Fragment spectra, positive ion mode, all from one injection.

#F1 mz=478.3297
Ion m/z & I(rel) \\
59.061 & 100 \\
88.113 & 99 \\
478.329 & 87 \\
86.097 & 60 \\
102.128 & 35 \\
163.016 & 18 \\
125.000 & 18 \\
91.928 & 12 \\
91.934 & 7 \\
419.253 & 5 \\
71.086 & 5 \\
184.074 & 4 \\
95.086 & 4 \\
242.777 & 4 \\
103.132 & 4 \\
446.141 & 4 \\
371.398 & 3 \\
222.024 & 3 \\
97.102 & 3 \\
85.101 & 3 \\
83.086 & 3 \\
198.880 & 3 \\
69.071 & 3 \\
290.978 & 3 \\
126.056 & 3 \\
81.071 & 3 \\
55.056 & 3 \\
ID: Main product ions: 102.128 C6H16N+, 88.113 C5H14N+, 86.097 C5H12N+. Ion formula C24H49NO6P+; adduct and structure open. Likely class: Glycerophospholipids. RT = 265 s

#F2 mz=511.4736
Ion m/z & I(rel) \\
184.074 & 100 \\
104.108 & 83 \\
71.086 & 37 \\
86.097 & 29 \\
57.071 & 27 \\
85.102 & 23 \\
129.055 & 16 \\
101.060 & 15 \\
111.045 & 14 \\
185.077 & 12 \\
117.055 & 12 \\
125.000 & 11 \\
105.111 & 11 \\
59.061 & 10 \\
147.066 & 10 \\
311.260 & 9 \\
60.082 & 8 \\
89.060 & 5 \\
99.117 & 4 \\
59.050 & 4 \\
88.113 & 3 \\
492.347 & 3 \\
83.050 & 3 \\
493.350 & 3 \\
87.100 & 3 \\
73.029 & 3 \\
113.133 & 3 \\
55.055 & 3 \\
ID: Small ions: 104.108 C5H14NO+, 86.097 C5H12N+, 71.086 C5H11+. Commonly read as 104.108 (choline), though other structures fit. RT = 273 s

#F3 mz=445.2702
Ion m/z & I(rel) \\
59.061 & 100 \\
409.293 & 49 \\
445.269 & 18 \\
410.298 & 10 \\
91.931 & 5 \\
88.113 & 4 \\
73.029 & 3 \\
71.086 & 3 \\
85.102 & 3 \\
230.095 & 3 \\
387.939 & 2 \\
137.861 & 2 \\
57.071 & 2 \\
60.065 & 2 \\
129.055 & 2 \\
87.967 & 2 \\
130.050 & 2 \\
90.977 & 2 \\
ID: Losses from the precursor: HCl to 409.293. Ion formula probably C22H43ClNaO5+. Some main peaks are unassigned, so the spectrum may be mixed. RT = 272 s

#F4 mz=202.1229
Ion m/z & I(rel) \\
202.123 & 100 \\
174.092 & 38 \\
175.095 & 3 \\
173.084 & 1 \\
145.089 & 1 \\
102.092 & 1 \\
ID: Losses from the precursor: C2H4 to 174.092. Tentatively 6-ethoxy-2,4-dimethylquinoline, CCOc1ccc2nc(C)cc(C)c2c1 (C13H15NO, [M+H]+). Likely class: Quinolines and derivatives. RT = 262 s.
Structure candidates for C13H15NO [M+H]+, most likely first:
  0.67 6-ethoxy-2,4-dimethylquinoline, CCOc1ccc2nc(C)cc(C)c2c1
  0.33 none of these

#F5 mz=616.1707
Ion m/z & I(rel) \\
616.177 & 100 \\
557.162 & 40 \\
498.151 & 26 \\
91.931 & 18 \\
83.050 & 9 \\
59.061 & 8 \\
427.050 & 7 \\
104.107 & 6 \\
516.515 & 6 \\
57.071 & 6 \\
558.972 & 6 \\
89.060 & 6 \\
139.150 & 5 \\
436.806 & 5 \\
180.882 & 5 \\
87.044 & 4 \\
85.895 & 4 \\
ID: Small ions: 104.107 C5H14NO+, 59.061 C2H7N2+, 57.071 C4H9+. Commonly read as 104.107 (choline), though other structures fit. RT = 265 s

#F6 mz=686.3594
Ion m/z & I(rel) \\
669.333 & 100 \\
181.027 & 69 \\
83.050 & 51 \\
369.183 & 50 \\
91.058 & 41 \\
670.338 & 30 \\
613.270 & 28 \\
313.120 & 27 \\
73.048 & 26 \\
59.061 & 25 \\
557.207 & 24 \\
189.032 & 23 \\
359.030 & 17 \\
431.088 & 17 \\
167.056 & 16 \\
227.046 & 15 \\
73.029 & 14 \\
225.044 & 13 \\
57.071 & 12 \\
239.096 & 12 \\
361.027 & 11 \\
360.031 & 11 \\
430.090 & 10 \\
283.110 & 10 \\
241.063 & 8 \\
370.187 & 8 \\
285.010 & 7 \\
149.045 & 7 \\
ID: Losses from the precursor: NH3 to 669.333. Ion formula probably C34H58NO9P2+. RT = 271 s

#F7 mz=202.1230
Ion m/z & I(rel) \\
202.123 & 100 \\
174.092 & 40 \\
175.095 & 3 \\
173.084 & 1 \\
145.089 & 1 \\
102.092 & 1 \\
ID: Losses from the precursor: C2H4 to 174.092. Tentatively 6-ethoxy-2,4-dimethylquinoline, CCOc1ccc2nc(C)cc(C)c2c1 (C13H15NO, [M+H]+). Likely class: Quinolines and derivatives. RT = 271 s.
Structure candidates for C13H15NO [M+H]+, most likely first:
  0.67 6-ethoxy-2,4-dimethylquinoline, CCOc1ccc2nc(C)cc(C)c2c1
  0.33 none of these

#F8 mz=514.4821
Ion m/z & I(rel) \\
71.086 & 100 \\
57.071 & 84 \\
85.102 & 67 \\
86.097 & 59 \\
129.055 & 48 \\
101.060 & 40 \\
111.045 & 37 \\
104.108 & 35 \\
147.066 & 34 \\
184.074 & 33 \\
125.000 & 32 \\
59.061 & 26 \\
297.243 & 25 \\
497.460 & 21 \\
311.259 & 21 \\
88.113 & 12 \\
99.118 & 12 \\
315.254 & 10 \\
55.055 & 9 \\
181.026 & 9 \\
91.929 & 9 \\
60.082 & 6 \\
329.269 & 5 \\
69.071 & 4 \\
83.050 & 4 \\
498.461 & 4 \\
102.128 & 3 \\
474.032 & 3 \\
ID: Losses from the precursor: NH3 to 497.460. Small ions: 85.102 C6H13+, 71.086 C5H11+, 57.071 C4H9+. Ranked ion formulas (unconfirmed): C31H64NO4+, score 0.49. RT = 267 s

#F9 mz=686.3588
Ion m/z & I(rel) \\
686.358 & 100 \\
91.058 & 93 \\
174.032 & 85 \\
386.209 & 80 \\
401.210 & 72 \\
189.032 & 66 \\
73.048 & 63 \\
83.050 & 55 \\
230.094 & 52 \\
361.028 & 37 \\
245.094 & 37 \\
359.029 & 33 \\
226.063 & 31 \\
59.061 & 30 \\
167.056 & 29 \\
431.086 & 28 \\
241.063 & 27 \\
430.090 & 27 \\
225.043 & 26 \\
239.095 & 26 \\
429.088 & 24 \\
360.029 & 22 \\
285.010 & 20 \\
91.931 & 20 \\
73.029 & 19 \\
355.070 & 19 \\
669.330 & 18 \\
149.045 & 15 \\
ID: Ion formula probably C34H58NO9P2+. A better scan would help confirm this. RT = 253 s

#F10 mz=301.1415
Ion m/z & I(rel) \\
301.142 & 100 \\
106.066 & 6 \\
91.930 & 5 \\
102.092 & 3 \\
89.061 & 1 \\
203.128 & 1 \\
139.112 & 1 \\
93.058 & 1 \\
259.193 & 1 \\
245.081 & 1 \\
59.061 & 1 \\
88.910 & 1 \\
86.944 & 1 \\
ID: Losses from the precursor: C4H8 to 245.081. Small ions: 89.061 C4H9O2+, 59.061 C2H7N2+. Commonly read as 89.061 (polyethylene glycol unit), though other structures fit. RT = 270 s

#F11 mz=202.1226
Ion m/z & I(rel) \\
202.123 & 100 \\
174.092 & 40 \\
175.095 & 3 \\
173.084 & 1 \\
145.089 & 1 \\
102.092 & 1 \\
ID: Losses from the precursor: C2H4 to 174.092. Tentatively 6-ethoxy-2,4-dimethylquinoline, CCOc1ccc2nc(C)cc(C)c2c1 (C13H15NO, [M+H]+). Likely class: Quinolines and derivatives. RT = 252 s.
Structure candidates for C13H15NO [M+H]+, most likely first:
  0.67 6-ethoxy-2,4-dimethylquinoline, CCOc1ccc2nc(C)cc(C)c2c1
  0.33 none of these

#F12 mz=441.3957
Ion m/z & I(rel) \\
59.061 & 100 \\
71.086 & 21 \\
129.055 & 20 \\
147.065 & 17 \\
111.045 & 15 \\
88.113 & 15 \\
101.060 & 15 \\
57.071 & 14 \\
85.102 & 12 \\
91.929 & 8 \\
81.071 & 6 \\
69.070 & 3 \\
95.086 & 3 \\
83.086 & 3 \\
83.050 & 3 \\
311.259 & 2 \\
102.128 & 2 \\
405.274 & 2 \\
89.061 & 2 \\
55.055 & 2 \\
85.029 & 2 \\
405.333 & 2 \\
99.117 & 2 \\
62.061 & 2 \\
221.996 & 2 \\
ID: C27H53O4+; most likely C27H52O4 as [M+H]+. No structure assigned. Some main peaks are unassigned, so the spectrum may be mixed. RT = 274 s

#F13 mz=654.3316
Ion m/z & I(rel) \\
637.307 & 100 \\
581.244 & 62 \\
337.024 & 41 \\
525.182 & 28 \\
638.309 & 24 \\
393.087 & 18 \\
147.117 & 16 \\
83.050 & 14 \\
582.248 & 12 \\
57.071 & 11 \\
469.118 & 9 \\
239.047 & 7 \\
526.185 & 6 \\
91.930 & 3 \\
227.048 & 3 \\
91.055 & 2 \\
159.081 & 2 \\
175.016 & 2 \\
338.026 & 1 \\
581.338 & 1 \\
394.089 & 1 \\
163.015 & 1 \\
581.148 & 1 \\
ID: Losses from the precursor: NH3 to 637.307. Ion formula probably C33H54NO8P2+. RT = 253 s.
Structure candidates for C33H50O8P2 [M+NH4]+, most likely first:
  0.51 CC(C)(C)c1ccc(OP2(=O)OCC3(CO2)COP(=O)(Oc2ccc(C(C)(C)C)cc2C(C)(C)C)OC3)c(C(C)(C)C)c1
  0.49 none of these

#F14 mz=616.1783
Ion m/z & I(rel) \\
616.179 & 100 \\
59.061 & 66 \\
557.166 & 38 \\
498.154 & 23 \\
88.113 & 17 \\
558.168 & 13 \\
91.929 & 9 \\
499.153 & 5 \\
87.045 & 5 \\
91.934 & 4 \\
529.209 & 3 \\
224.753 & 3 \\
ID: Small ions: 88.113 C5H14N+, 87.045 C4H7O2+, 59.061 C2H7N2+. RT = 274 s

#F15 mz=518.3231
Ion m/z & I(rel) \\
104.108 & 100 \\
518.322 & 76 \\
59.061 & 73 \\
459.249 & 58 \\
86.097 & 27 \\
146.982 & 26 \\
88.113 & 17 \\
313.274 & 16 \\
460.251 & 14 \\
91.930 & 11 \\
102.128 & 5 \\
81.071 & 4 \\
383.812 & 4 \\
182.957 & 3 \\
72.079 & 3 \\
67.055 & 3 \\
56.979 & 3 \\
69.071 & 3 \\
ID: Losses from the precursor: C3H9N to 459.249. Peaks explained: 459.249 C21H41NaO7P+, 104.108 C5H14NO+. Tentatively the lipid LPC 16:0 (C24H50NO7P, [M+Na]+). RT = 272 s

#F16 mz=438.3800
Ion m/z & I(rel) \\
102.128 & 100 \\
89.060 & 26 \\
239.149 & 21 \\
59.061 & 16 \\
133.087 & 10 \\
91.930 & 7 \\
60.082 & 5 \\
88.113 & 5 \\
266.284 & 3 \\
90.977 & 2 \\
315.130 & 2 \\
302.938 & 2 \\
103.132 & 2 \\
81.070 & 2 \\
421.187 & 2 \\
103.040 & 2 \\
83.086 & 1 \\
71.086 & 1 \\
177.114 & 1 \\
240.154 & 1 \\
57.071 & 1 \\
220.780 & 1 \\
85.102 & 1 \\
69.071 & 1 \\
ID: Ion formula probably C23H52NO6+. Likely class: Organooxygen compounds. RT = 272 s

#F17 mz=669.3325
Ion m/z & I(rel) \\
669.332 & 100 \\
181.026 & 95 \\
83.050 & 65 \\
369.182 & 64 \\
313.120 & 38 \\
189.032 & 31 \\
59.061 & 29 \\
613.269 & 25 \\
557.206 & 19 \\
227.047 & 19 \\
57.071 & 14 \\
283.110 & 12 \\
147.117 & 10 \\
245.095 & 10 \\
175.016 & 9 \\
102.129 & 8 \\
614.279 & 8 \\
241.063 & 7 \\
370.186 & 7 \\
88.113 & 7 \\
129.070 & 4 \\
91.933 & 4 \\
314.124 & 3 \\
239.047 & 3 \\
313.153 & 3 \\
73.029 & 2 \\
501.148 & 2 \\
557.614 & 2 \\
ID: Losses from the precursor: C4H8 to 613.269. Main product ions: 369.182 C19H30O5P+, 181.026 C5H10O5P+, 83.050 C5H7O+. C34H55O9P2+; most likely C34H54O9P2 as [M+H]+. No structure assigned. RT = 270 s.
Structure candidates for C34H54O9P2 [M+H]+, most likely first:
  0.19 COP(=O)(OCC1(CO)COP(=O)(Oc2ccc(C(C)(C)C)cc2C(C)(C)C)OC1)Oc1ccc(C(C)(C)C)cc1C(C)(C)C (in silico)
  0.81 none of these

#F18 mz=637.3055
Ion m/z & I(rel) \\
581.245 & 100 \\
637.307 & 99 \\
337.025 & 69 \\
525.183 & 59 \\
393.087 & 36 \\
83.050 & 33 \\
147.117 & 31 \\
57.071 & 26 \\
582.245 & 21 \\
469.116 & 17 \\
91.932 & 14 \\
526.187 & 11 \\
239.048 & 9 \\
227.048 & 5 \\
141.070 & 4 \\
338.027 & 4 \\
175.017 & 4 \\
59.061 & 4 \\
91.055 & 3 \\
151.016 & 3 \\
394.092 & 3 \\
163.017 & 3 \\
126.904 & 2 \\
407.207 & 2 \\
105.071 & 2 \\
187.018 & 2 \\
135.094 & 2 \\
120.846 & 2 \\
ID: Losses from the precursor: C4H8 to 581.245. Ion formula probably C33H51O8P2+. RT = 255 s

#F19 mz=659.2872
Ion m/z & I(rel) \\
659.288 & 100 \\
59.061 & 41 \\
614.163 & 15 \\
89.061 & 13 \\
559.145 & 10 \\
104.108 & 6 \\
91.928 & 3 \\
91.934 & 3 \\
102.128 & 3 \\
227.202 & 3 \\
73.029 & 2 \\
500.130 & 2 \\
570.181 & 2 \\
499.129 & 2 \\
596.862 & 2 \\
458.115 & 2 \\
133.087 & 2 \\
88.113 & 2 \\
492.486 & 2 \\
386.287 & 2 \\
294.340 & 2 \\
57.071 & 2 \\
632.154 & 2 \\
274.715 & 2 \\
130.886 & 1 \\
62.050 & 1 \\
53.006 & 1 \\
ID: Ion formula probably C33H50NaO8P2+. Another ion of the same compound would help confirm this. RT = 255 s

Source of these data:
Organism: Homo sapiens
Instrument: Q-Exactive
Preparation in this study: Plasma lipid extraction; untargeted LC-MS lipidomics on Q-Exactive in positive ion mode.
Material: plasma
Clinical group: normal control
Method: positive mode LC-MS, Q-Exactive
Title: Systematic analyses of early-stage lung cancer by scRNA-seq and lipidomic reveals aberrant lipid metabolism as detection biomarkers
